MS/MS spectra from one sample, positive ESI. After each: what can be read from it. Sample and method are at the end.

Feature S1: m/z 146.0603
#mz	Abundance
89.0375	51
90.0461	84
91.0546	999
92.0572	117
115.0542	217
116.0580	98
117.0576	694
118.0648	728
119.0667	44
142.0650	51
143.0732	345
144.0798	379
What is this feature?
The ion is C9H8NO+. A better scan would help confirm this. Estimated probability 0.98. Eluted at 1.2 min.
Assigned peaks: 89.0375 C7H5+ loss of C2H3NO; 91.0546 C7H7+ loss of C2HNO; 118.0648 C8H8N+ loss of CO

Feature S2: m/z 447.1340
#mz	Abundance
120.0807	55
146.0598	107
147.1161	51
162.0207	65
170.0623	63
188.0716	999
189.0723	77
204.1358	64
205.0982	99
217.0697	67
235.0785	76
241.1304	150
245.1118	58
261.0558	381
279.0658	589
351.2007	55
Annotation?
Tentative formulas, best first: C16H23N4O11+ (96% of fragment height). Eluted at 1.3 min.

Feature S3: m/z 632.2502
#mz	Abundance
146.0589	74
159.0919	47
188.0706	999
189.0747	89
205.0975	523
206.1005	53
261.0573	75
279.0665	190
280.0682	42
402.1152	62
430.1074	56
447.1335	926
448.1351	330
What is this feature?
Tentative formulas, best first: C28H42NO15+ (96% of fragment height). Eluted at 1.3 min.

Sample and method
Source given for the study: food metagenome
Acquired on: maXis
Preparation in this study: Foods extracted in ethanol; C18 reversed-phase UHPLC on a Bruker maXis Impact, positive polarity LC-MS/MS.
Dose: 1x dilution
Material: food
Method: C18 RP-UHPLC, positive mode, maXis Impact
Extract: ethanol
Study: FOOD Project - Plate 1
MassIVE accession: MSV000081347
